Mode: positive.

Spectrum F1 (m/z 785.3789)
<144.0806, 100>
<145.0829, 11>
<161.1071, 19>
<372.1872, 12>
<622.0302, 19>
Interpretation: By mass alone: 161.1071 C10H13N2+, 144.0806 C10H10N+. No formula scored well. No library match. Eluted at 177 s.

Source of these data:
Organism or sample type: Acinonyx jubatus
Acquired on: maXis
Run details: material: feces; health: healthy; method: C18 positive ESI maXis
Project: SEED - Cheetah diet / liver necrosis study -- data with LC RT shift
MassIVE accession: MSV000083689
